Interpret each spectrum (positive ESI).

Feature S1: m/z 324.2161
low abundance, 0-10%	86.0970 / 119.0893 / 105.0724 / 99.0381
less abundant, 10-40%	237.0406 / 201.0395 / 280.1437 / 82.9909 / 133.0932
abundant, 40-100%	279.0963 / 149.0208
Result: Ion formula probably C18H30NO4+. Much of the strong signal is not assigned to this ion. RT 20.7 min.

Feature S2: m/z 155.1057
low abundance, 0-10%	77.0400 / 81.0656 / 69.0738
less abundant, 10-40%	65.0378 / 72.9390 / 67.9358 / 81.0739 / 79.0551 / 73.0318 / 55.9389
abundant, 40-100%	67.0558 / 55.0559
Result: Ion formula probably C9H15O2+. May be an in-source fragment. Much of the strong signal is not assigned to this ion. RT 20.7 min.

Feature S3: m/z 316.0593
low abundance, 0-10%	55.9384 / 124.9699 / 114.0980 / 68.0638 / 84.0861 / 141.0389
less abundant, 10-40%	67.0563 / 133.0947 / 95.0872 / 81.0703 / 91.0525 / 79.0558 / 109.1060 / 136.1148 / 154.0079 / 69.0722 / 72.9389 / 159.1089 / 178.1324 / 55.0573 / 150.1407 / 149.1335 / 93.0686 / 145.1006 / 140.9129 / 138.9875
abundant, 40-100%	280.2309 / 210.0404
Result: Mass differences fit C6H10O5 to 154.0079. Small ions: 81.0703 C6H9+. RT 20.7 min.

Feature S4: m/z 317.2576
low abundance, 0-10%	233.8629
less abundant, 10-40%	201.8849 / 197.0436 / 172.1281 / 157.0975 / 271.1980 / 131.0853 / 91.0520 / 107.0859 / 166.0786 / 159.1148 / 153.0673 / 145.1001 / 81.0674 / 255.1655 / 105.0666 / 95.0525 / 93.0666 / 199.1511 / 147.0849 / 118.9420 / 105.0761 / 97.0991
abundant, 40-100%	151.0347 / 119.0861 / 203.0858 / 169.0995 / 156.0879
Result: Small ions: 131.0853 C10H11+, 119.0861 C9H11+, 107.0859 C8H11+. RT 20.7 min.

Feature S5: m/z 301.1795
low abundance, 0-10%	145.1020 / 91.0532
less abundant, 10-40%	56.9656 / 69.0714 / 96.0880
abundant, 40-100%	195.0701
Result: Ion formula probably C19H25O3+. RT 20.7 min.

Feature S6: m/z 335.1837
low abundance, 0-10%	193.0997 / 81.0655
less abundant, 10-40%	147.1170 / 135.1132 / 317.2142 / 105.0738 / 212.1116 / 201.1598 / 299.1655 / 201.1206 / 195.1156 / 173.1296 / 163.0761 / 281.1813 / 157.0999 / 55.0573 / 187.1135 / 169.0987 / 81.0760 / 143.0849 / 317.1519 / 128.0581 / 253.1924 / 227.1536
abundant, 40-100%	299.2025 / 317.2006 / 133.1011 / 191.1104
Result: Ion formula probably C19H27O5+. This spectrum alone may not be enough to confirm it. Much of the strong signal is not assigned to this ion. RT 20.7 min.

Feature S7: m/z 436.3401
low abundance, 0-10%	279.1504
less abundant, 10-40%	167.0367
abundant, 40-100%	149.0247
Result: Ion formula probably C26H46NO4+. Class: Benzene and substituted derivatives. RT 20.8 min.
Ranked candidates for C26H42O4 [M+NH4]+: Dinonyl phthalate, CCCCCCCCCOC(=O)c1ccccc1C(=O)OCCCCCCCCC 18%; 2-octadecoxycarbonylbenzoic acid, CCCCCCCCCCCCCCCCCCOC(=O)c1ccccc1C(=O)O 8%; Octyl decyl phthalate, CCCCCCCCCCOC(=O)c1ccccc1C(=O)OCCCCCCCC 6%; 2-(16-methylheptadecan-7-yloxycarbonyl)benzoic acid, CCCCCCC(CCCCCCCCC(C)C)OC(=O)c1ccccc1C(=O)O 5%; 2-(11-methylheptadecoxycarbonyl)benzoic acid, CCCCCCC(C)CCCCCCCCCCOC(=O)c1ccccc1C(=O)O 4%; other 59%
Annotated peaks: 149.0247 C8H5O3+

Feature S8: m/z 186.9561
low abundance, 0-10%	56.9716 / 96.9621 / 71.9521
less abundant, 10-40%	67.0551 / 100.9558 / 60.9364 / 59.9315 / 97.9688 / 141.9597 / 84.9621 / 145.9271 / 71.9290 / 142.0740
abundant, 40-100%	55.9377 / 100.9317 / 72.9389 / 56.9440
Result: Likely inorganic or metal-containing ion. RT 20.8 min.

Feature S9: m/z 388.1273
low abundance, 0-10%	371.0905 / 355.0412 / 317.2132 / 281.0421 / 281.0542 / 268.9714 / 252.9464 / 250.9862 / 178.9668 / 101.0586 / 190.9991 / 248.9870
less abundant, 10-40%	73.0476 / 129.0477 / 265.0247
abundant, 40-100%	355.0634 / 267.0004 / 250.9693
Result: Likely siloxane background ion. RT 20.9 min.

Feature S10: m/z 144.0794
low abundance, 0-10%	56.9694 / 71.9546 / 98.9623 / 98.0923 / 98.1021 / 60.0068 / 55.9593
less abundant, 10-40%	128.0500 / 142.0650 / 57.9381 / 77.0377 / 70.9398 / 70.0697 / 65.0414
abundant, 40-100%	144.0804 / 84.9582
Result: Small ions: 142.0650 C10H8N+, 128.0500 C9H6N+. RT 20.9 min.

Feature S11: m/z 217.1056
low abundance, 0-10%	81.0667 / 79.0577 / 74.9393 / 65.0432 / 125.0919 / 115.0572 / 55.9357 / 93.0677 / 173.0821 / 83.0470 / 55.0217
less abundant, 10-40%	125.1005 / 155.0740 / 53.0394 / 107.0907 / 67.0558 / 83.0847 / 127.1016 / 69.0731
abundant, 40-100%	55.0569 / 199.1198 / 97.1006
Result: Ion formula probably C10H17O5+. This spectrum alone may not be enough to confirm it. Much of the strong signal is not assigned to this ion. RT 21.0 min.

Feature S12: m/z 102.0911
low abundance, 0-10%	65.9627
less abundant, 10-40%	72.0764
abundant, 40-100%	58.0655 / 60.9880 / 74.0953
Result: Ion formula probably C5H12NO+. This spectrum alone may not be enough to confirm it. RT 21.0 min.

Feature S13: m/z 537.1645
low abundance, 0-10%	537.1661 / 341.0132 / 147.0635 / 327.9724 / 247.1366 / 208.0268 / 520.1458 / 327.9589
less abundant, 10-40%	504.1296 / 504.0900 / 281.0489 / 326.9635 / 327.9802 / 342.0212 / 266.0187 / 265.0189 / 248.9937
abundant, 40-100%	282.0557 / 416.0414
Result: Likely siloxane background ion. RT 21.0 min.

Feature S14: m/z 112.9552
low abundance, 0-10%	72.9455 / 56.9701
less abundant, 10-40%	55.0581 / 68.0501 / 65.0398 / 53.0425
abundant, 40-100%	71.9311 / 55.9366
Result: Likely inorganic or metal-containing ion. RT 21.0 min.

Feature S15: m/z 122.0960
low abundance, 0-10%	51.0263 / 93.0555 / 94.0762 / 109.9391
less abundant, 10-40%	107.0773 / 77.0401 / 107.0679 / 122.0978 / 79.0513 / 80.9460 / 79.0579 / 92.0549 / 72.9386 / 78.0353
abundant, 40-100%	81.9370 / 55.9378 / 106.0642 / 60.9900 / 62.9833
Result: C8H12N+; most likely C8H11N as [M+H]+. No structure assigned. Much of the strong signal is not assigned to this ion. RT 21.0 min.

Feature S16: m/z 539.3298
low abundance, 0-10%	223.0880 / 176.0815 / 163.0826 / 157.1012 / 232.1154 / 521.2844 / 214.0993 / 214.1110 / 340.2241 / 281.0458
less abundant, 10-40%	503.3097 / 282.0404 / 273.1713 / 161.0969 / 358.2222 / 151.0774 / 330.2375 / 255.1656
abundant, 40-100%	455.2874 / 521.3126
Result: Mass differences fit 2 H2O to 503.3097. Small ions: 157.1012 C12H13+. RT 21.0 min.

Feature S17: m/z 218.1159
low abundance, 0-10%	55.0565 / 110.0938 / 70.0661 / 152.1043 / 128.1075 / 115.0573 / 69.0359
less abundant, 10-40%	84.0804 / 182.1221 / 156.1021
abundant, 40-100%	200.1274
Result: Small ions: 84.0804 C5H10N+, 70.0661 C4H8N+. Commonly read as 84.0804 (lysine or pipecolate immonium), though other structures fit. RT 21.0 min.

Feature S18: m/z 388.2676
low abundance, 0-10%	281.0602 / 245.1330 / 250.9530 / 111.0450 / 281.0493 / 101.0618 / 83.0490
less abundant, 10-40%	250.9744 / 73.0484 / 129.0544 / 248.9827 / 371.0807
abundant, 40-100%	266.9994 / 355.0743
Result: Likely siloxane background ion. RT 21.0 min.

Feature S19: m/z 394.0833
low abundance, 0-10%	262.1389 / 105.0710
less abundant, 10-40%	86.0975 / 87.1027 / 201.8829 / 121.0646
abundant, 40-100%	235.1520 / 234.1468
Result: Small ions: 105.0710 C8H9+, 86.0975 C5H12N+. Commonly read as 86.0975 (leucine or isoleucine immonium), though other structures fit. RT 21.3 min.

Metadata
Source given for the study: vinegar
MS platform: Agilent 5977B,  TripleTOF5600
Run details: material: commercial vinegar
Project: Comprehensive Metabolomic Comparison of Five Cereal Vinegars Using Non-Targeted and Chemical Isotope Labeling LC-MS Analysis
